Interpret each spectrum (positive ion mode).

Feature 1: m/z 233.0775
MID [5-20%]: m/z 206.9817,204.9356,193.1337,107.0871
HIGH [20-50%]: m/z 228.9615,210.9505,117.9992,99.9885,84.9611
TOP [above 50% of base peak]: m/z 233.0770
Formula: undetermined. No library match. Eluted at 166 s.

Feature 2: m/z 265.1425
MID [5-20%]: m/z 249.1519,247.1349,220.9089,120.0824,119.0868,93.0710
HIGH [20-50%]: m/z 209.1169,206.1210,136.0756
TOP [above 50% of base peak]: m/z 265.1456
By mass alone: 93.0710 C7H9+. Formula: undetermined. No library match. Eluted at 161 s.

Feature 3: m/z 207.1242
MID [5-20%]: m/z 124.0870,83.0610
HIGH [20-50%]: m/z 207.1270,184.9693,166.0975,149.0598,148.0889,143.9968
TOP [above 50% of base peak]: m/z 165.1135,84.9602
Composition C10H15N4O+; not identified further. Eluted at 167 s.

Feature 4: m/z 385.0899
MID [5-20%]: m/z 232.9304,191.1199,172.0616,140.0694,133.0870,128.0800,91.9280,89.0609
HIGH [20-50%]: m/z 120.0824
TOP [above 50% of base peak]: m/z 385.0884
By mass alone: 133.0870 C6H13O3+, 89.0609 C4H9O2+. Possible markers: 133.0870 (polyethylene glycol unit), 89.0609 (polyethylene glycol unit). Formula: undetermined. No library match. Eluted at 160 s.

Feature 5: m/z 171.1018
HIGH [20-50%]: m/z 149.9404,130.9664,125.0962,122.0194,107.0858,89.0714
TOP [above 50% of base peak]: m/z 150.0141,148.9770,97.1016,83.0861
C9H15O3+; most likely C9H14O3 as [M+H]+. No structure assigned. Eluted at 164 s.

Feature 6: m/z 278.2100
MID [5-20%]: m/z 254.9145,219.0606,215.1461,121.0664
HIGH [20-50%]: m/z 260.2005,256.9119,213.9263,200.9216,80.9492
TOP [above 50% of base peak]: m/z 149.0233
Composition C17H28NO2+; not identified further. Some main peaks are unassigned, so the spectrum may be mixed. Eluted at 167 s.

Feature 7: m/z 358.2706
LOW [below 5%]: m/z 336.7770,228.1808,89.0607
MID [5-20%]: m/z 245.1894 [C17H25O+],200.1839,172.0625,87.1008
HIGH [20-50%]: m/z 227.1752 [C12H23N2O2+]
TOP [above 50% of base peak]: m/z 199.1803 [C11H23N2O+],86.0969 [C5H12N+]
C18H36N3O4+; most likely C18H35N3O4 as [M+H]+. No structure assigned. Eluted at 157 s.
Possible structures for C18H35N3O4 [M+H]+ (probability): 15% Leu-leu-leu, CC(C)CC(N)C(=O)NC(CC(C)C)C(=O)NC(CC(C)C)C(=O)O; 4% Ile-Ile-Ile, CCC(C)C(N)C(=O)NC(C(=O)NC(C(=O)O)C(C)CC)C(C)CC; 81% something else

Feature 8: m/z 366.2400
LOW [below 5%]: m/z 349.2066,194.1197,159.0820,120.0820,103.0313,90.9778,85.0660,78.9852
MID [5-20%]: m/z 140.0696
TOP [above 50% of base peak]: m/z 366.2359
By mass alone: 120.0820 C8H10N+, 85.0660 C5H9O+. Possible markers: 120.0820 (phenylalanine immonium). Formula: undetermined. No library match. Eluted at 154 s.

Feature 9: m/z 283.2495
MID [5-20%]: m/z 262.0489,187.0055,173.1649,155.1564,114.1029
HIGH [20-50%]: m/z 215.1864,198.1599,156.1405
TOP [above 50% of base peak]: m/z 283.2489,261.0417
Neutral losses: C5H8 to 215.1864. Formula: undetermined. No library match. Eluted at 166 s.

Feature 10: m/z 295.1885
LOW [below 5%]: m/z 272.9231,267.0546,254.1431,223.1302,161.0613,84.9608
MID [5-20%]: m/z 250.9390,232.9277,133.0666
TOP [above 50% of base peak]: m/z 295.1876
Formula: undetermined. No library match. Eluted at 164 s.

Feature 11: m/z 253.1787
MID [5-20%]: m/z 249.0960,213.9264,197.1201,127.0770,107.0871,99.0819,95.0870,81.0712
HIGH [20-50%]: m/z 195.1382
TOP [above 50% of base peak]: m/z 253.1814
Tentative composition C15H25O3+. A better scan would help confirm this. Eluted at 162 s.

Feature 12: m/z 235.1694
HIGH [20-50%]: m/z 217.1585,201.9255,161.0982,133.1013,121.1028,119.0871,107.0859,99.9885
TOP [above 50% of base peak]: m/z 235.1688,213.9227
Tentative composition C15H23O2+. Another ion of the same compound would help confirm this. Some main peaks are unassigned, so the spectrum may be mixed. Eluted at 163 s.

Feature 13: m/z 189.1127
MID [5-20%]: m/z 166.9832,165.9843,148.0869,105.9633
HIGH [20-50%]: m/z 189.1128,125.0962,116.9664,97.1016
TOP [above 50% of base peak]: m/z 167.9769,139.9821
Tentative composition C9H17O4+. Some main peaks are unassigned, so the spectrum may be mixed. Eluted at 165 s.

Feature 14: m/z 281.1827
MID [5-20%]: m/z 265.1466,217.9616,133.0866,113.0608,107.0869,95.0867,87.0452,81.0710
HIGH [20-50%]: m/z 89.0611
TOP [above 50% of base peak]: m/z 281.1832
By mass alone: 133.0866 C6H13O3+, 113.0608 C6H9O2+, 81.0710 C6H9+. Possible markers: 133.0866 (polyethylene glycol unit). Formula: undetermined. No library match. Eluted at 157 s.

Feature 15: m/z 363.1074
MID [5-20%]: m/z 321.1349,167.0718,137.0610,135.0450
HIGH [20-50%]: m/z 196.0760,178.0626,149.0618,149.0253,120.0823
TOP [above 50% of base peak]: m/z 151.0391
By mass alone: 137.0610 C8H9O2+. Formula: undetermined. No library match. Eluted at 161 s.

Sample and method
Study organism: Homo sapiens
Acquired on: Q Exactive
Preparation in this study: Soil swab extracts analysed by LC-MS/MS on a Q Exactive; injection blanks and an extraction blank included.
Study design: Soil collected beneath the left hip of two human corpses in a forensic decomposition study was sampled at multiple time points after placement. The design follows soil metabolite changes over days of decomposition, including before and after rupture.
Setting: pine forest
Time: 2 days since placement
Treatment: corpse decomposition
Health: pre rupture
Material: soil beneath corpse left hip
Data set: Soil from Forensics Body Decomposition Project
